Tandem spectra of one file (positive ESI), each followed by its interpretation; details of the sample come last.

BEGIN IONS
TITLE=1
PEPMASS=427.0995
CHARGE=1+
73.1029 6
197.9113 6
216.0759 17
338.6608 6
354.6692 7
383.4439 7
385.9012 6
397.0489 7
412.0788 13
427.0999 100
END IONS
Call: The ion is C20H20NaO9+. Another ion of the same compound would help confirm this. RT 7.7 min.

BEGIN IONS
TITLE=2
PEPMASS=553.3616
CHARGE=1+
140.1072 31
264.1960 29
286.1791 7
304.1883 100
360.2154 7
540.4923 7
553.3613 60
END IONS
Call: By mass alone: 140.1072 C8H14NO+. Ranked ion formulas (unconfirmed): C26H54N2O8P+ (91% of fragment height). RT 14.0 min.

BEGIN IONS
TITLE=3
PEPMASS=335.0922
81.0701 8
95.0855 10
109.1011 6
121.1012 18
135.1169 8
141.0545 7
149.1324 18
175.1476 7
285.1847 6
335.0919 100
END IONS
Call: By mass alone: 141.0545 C7H9O3+, 121.1012 C9H13+, 109.1011 C8H13+, 95.0855 C7H11+, 81.0701 C6H9+. Ranked ion formulas (unconfirmed): C15H20NaO5S+ (82% of fragment height). RT 8.2 min.

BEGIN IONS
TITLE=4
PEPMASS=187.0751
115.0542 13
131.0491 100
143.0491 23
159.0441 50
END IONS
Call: Ion C12H11O2+, likely [M+H]+ of C12H10O2; structure open. RT 10.8 min.
Ranked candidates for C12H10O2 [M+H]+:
  8-allyl-2H-chromen-2-one, C=CCc1cccc2ccc(=O)oc12, p=0.11
  not listed, p=0.89
Assigned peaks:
  115.0542: C9H7+ (C3H4O2 lost)
  131.0491: C9H7O+ (C3H4O lost)
  143.0491: C10H7O+ (C2H4O lost)
  159.0441: C10H7O2+ (C2H4 lost)

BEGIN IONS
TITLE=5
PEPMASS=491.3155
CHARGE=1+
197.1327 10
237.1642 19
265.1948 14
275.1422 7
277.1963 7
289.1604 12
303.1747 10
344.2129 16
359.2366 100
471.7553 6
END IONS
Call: Ranked ion formulas (unconfirmed): C32H43O4+ (66% of fragment height). Under C32H43O4+: fragment formulas: 359.2366 C26H31O+, 303.1747 C22H23O+, 275.1422 C20H19O+, 265.1948 C20H25+, 237.1642 C18H21+, 197.1327 C15H17+. RT 13.9 min.

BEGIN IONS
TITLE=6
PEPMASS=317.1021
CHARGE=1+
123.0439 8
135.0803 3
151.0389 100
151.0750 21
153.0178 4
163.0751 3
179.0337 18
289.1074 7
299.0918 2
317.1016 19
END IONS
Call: [M+H]+ of C17H16O6; a weak lead is homoferreirin, COc1ccc(C2COc3cc(O)cc(O)c3C2=O)c(OC)c1 or something close to it. Likely class: Isoflavonoids. RT 7.9 min.
Ranked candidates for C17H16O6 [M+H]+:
  homoferreirin, COc1ccc(C2COc3cc(O)cc(O)c3C2=O)c(OC)c1, p=0.42
  COc1ccc(C2COc3cc(O)cc(O)c3C2=O)cc1OC (in silico), p=0.03
  not listed, p=0.55
Assigned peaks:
  123.0439: C7H7O2+
  151.0389: C8H7O3+
  151.0750: C9H11O2+
  179.0337: C9H7O4+
  289.1074: C16H17O5+ (CO lost)
  317.1016: precursor

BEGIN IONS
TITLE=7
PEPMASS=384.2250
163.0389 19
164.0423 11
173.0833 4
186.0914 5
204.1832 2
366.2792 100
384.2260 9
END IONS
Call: The ion is C24H31O4+. The selected precursor is its M+1 isotope peak. RT 11.0 min.

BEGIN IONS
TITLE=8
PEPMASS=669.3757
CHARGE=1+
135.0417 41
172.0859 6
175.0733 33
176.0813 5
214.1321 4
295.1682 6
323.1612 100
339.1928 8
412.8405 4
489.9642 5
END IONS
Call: Ranked ion formulas (unconfirmed): C40H54NaO7+ (81% of fragment height). RT 17.8 min.

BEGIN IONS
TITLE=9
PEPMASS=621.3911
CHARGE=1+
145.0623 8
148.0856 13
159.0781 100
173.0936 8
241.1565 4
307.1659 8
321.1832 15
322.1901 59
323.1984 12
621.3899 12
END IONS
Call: Ranked ion formulas (unconfirmed): C40H54NaO4+ (89% of fragment height). RT 18.3 min.

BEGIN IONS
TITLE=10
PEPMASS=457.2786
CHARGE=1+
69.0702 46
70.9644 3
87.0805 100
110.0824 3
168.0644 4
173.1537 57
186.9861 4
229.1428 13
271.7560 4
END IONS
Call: By mass alone: 173.1537 C10H21O2+, 87.0805 C5H11O+, 69.0702 C5H9+. Ranked ion formulas (unconfirmed): C24H41O8+ (74% of fragment height). RT 10.4 min.

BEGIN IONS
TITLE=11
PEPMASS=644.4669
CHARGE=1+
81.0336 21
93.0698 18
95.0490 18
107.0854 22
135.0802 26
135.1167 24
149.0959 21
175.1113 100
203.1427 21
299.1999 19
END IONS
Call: Ranked ion formulas (unconfirmed): C42H62NO4+ (100% of fragment height). Under C42H62NO4+: fragments: 299.1999 C20H27O2+, 203.1427 C14H19O+, 175.1113 C12H15O+, 149.0959 C10H13O+, 135.1167 C10H15+, 135.0802 C9H11O+, 107.0854 C8H11+, 95.0490 C6H7O+, 93.0698 C7H9+, 81.0336 C5H5O+. RT 18.1 min.

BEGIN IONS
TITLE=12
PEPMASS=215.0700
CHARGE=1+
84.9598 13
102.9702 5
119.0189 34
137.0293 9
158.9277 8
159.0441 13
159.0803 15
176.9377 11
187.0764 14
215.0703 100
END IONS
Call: Tentative composition C13H11O3+. This scan alone may not settle the call. RT 13.8 min.

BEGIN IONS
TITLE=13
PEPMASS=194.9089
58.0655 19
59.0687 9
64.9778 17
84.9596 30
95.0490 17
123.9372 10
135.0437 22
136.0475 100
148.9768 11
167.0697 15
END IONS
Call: Unassigned. RT 11.2 min.

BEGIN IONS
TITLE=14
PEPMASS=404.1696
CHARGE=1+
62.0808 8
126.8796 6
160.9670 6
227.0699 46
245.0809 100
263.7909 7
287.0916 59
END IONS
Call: Likely CC=C(C)C(=O)OC1c2c(ccc3ccc(=O)oc23)OC(C)(C)C1OC(C)=O or a close isomer (C21H22O7, [M+NH4]+). Likely class: Coumarins and derivatives. RT 10.8 min.
Ranked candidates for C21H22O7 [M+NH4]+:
  CC=C(C)C(=O)OC1c2c(ccc3ccc(=O)oc23)OC(C)(C)C1OC(C)=O, p=0.18
  not listed, p=0.82
Assigned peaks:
  227.0699: C14H11O3+
  245.0809: C14H13O4+
  287.0916: C16H15O5+

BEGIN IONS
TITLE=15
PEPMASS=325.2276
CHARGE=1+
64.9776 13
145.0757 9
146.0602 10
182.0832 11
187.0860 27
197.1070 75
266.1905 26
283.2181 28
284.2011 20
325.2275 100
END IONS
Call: Tentative composition C21H29N2O+. RT 12.9 min.
Assigned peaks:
  145.0757: C9H9N2+
  146.0602: C9H8NO+
  182.0832: C12H10N2+•
  187.0860: C11H11N2O+
  197.1070: C13H13N2+
  266.1905: C19H24N+ (C2H5NO lost)
  284.2011: C19H26NO+ (C2H3N lost)
  325.2275: precursor

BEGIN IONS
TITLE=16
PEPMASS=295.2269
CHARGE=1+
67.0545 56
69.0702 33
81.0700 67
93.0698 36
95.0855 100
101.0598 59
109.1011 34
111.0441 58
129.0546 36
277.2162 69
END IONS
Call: Tentatively the lipid FA 18:3;O (C18H30O3, [M+H]+). RT 8.7 min.
Assigned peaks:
  67.0545: C5H7+
  69.0702: C5H9+
  81.0700: C6H9+
  93.0698: C7H9+
  95.0855: C7H11+
  101.0598: C5H9O2+
  109.1011: C8H13+
  111.0441: C6H7O2+
  129.0546: C6H9O3+
  277.2162: C18H29O2+ (H2O lost)

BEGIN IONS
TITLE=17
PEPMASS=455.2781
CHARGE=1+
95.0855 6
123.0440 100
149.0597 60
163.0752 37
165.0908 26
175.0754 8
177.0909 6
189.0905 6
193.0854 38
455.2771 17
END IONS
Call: Ion C28H39O5+, likely [M+H]+ of C28H38O5; structure open. RT 10.7 min.
Ranked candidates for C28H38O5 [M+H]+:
  O=C(CCCC=CCCCCCCCCCc1cc(O)cc(O)c1)Cc1cc(O)cc(O)c1 (in silico), p=0.08
  COc1cc(O)cc(C(=O)CCCCCCCCC=CCCCCc2cc(O)cc(O)c2)c1 (in silico), p=0.05
  not listed, p=0.87
Assigned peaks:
  95.0855: C7H11+
  123.0440: C7H7O2+
  149.0597: C9H9O2+
  163.0752: C10H11O2+
  165.0908: C10H13O2+
  175.0754: C11H11O2+
  177.0909: C11H13O2+
  189.0905: C12H13O2+
  193.0854: C11H13O3+
  455.2771: precursor

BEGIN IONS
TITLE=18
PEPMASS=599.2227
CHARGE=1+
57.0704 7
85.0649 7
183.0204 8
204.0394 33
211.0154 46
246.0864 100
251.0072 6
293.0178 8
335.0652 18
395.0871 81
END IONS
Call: By mass alone: 85.0649 C5H9O+, 57.0704 C4H9+. Ranked ion formulas (unconfirmed): C27H41ClNaO11+ (88% of fragment height). RT 14.4 min.

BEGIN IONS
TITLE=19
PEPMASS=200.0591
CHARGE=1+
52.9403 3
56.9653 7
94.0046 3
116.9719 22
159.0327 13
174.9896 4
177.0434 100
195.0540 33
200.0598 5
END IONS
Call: Reads as metal adduct ion. RT 14.5 min.

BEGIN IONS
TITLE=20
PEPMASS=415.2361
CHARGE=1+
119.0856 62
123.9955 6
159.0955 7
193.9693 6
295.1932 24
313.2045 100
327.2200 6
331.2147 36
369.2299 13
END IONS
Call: Precursor loses CH2O2 to 369.2299. By mass alone: 119.0856 C9H11+. RT 16.3 min.

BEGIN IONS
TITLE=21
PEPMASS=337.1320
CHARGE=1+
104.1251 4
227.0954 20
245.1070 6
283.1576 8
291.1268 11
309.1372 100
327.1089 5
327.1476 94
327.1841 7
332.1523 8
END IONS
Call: Precursor loses CO to 309.1372, CH2O2 to 291.1268. RT 8.7 min.

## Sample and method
MS platform: Q Exactive
Preparation in this study: Natural product library plates analysed by LC-MS/MS, Q Exactive, positive ionisation mode.
Material: natural product library plate
Method: Q Exactive, positive mode
Project: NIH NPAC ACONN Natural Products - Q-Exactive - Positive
Keywords: Natural Products
